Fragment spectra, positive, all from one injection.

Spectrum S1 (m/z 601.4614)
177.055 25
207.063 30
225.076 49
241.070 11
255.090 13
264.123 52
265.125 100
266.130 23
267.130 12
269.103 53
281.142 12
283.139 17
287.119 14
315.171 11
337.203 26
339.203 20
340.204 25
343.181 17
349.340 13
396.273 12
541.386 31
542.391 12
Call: Tentative composition C36H61N2O5+. This ion alone may not settle the call. Eluted at 15.4 min.

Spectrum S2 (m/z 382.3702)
83.086 24 C6H11+
95.086 19 C7H11+
97.101 47 C7H13+
111.116 36 C8H15+
125.132 25 C9H17+
133.100 22 C10H13+
147.116 23 C11H15+
151.112 33 C10H15O+
161.132 23 C12H17+
165.127 34 C11H17O+
175.147 21 C13H19+
179.143 28 C12H19O+
189.164 18 C14H21+
193.158 33 C13H21O+
207.174 23 C14H23O+
221.189 19
235.204 17
329.320 63 C24H41+ loss of 2 H2O + NH3
330.323 17
347.332 100
348.334 19
365.340 24 C24H45O2+ loss of NH3
Call: Likely formula C24H44O2 ([M+NH4]+, ion C24H48NO2+). Eluted at 15.5 min.

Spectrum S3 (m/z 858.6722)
296.258 3
678.603 21 C42H80NO5+
679.604 10
680.608 2
696.614 100 C42H82NO6+
696.711 3
697.617 52
698.616 8
858.668 6 precursor
Call: Likely the lipid HexCer 42:2;O5 (C48H91NO11, [M+H]+). This scan alone may not settle the call. Eluted at 15.5 min.

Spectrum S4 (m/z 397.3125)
81.072 7
83.088 5
95.087 15
105.069 15 C8H9+
107.050 30 C7H7O+
107.085 12 C8H11+
109.101 17 C8H13+
119.086 19 C9H11+
121.101 10
133.100 22 C10H13+
134.101 4
135.116 11
147.116 31 C11H15+
148.119 5
161.132 17 C12H17+
175.149 6
177.127 67 C12H17O+
178.132 8
203.179 100 C15H23+
204.183 11
323.334 5
397.309 40 precursor
Call: Tentative composition C27H41O2+. This scan alone may not settle the call. Eluted at 15.5 min.

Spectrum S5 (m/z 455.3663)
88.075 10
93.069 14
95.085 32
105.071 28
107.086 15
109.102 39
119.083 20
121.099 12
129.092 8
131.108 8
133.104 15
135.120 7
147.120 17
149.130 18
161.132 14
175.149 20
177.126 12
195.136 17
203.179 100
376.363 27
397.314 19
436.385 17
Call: Tentative composition C29H47N2O2+. This scan alone may not settle the call. Eluted at 15.5 min.

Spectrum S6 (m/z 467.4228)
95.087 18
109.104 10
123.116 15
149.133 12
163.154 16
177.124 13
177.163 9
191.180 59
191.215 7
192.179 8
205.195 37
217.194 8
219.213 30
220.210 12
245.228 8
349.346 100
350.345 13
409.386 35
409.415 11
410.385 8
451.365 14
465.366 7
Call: Candidate ion formulas, none certain: C28H55N2O3+, score 0.33. By mass alone: 163.154 C6H19N4O+. Eluted at 15.5 min.

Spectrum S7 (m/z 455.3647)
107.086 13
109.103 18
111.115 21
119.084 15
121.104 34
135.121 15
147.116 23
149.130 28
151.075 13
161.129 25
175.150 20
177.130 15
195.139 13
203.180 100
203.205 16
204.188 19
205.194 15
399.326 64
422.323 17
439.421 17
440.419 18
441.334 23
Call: Tentative composition C29H47N2O2+. This scan alone may not settle the call. Eluted at 15.6 min.

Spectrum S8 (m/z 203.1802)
74.029 1
79.058 2
81.068 1
95.085 8 C7H11+
105.068 1
107.084 11
108.089 1
109.101 7 C8H13+ loss of C7H10
119.086 3 C9H11+ loss of C6H12
121.101 14
122.103 2
133.098 6
135.116 1
147.116 19 C11H15+ loss of C4H8
151.146 1
161.131 5 C12H17+ loss of C3H6
175.151 4
179.809 1
180.002 3
186.100 1
186.133 3
203.178 100 precursor
Call: Likely formula C15H24O ([M+H-H2O]+, ion C15H23+). This scan alone may not settle the call. Eluted at 15.6 min.

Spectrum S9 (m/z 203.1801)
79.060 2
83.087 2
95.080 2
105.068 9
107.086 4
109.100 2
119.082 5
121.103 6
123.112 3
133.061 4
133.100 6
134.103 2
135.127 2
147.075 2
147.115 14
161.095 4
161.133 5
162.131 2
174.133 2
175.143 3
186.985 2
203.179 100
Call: The ion is C15H23+. Eluted at 15.6 min.

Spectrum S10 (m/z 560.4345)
145.027 7 C9H5O2+
177.054 100 C10H9O3+
178.057 11
349.345 21 C24H45O+
350.348 4
Call: Likely formula C34H54O5 ([M+NH4]+, ion C34H58NO5+). Eluted at 15.6 min.

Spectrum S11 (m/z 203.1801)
80.958 3
93.071 5
95.084 9
97.101 2 C7H13+
105.069 12 C8H9+ loss of C7H14
107.085 13 C8H11+ loss of C7H12
107.959 2
109.100 13 C8H13+ loss of C7H10
109.129 2
111.121 2
119.086 2 C9H11+ loss of C6H12
121.098 4
133.101 7 C10H13+ loss of C5H10
136.129 2
147.115 19 C11H15+ loss of C4H8
148.116 2
157.106 2
161.135 6
162.088 2
175.148 10 C13H19+ loss of C2H4
187.094 2
203.179 100 precursor
Call: Likely formula C15H24O ([M+H-H2O]+, ion C15H23+). This scan alone may not settle the call. Eluted at 15.7 min.

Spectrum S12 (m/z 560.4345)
145.028 6 C9H5O2+
177.054 100 C10H9O3+
178.057 13
349.345 17 C24H45O+
350.348 4
Call: Likely formula C34H54O5 ([M+NH4]+, ion C34H58NO5+). Eluted at 15.7 min.

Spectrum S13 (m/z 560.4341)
145.028 7 C9H5O2+
177.055 100 C10H9O3+
178.057 13
349.345 16 C24H45O+
350.349 4
Call: Likely formula C34H54O5 ([M+NH4]+, ion C34H58NO5+). Eluted at 15.7 min.

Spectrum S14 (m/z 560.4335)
145.027 7 C9H5O2+
177.054 100 C10H9O3+
178.058 11
349.344 17 C24H45O+
350.348 4
Call: Likely formula C34H54O5 ([M+NH4]+, ion C34H58NO5+). Eluted at 15.7 min.

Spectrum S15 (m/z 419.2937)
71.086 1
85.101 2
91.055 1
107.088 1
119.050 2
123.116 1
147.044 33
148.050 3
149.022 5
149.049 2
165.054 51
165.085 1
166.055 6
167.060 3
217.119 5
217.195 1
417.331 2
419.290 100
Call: Tentative composition C27H40NaO2+. This ion alone may not settle the call. Eluted at 15.7 min.

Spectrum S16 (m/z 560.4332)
145.026 6
177.054 100 C10H9O3+
178.058 13
349.345 17 C24H45O+
350.348 4
Call: Likely formula C34H54O5 ([M+NH4]+, ion C34H58NO5+). Eluted at 15.7 min.

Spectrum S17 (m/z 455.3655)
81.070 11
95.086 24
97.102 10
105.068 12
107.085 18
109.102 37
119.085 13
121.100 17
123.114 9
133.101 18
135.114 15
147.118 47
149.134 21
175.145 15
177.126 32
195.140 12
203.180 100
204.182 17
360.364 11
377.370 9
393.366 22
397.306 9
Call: By mass alone: 133.101 C10H13+, 119.085 C9H11+, 109.102 C8H13+, 107.085 C8H11+, 95.086 C7H11+, 81.070 C6H9+. Eluted at 15.7 min.

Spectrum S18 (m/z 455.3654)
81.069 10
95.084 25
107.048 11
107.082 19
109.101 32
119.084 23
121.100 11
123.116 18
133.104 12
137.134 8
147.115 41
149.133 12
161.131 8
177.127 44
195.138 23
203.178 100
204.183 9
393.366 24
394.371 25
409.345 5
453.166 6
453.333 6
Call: Candidate ion formulas, none certain: C29H47N2O2+, score 0.43. By mass alone: 147.115 C11H15+, 119.084 C9H11+, 109.101 C8H13+, 81.069 C6H9+. Eluted at 15.7 min.

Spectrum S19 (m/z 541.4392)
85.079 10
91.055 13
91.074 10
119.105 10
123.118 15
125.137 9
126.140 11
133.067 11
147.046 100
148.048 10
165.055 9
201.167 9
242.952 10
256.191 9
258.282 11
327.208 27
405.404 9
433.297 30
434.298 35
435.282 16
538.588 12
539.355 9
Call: The ion is C34H57N2O3+. This ion alone may not settle the call. Much of the strong signal is not assigned to this ion. Eluted at 15.7 min.

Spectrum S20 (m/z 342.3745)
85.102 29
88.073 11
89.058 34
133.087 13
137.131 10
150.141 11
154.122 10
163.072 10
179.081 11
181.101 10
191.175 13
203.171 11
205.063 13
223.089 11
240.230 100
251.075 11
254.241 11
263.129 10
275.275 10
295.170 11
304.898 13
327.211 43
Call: No annotation. Eluted at 15.7 min.

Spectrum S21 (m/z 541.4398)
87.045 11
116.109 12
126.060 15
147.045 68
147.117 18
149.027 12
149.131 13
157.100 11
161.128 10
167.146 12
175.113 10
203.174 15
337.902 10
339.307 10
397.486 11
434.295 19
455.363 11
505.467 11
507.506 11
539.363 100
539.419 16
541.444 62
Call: Tentative composition C34H57N2O3+. This ion alone may not settle the call. Eluted at 15.8 min.

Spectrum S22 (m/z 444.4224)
81.070 65 C6H9+
95.086 53 C7H11+
107.085 31 C8H11+
109.100 100
121.100 38
123.116 53
135.116 43
137.132 61 C10H17+
147.116 30 C11H15+
149.132 65
161.133 36 C12H17+
163.147 54 C12H19+
175.148 37 C13H19+
177.164 34 C13H21+
189.163 35 C14H21+
191.178 33 C14H23+
203.179 54 C15H23+
217.194 38 C16H25+
257.223 27
259.240 77 C19H31+
327.301 26
409.381 79 C30H49+ loss of H2O + NH3
Call: Likely formula C30H50O ([M+NH4]+, ion C30H54NO+). Eluted at 15.8 min.
Chance of each structure: 2,3-Oxidosqualene, CC(C)=CCCC(C)=CCCC(C)=CCCC=C(C)CCC=C(C)CCC1OC1(C)C as [M+NH4]+, p=0.18 | C=CC(C)(O)CCC=C(C)CCC=C(C)CCC=C(C)CCC=C(C)CCC=C(C)C as [M+NH4]+, p=0.04 | 12-hydroxysqualene, CC(C)=CCCC(C)=CCCC(C)=CCC(O)C=C(C)CCC=C(C)CCC=C(C)C as [M+NH4]+, p=0.03 | CC(C)=CCCC(C)(O)C1CCC2(C)C1CCC1C3(C)CCC(N)C(C)(C)C3CCC12C as [M+H]+, p=0.03 | other, p=0.72

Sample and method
Sample origin: Euphorbia hirta
Mass spectrometer: Maxis II q-TOF
Study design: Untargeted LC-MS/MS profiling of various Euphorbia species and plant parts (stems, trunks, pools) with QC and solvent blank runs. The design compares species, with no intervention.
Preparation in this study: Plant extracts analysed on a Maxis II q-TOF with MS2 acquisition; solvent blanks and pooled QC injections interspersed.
Material: stem
Dataset: Various plant parts
Tags: Euphorbia, LC-MS
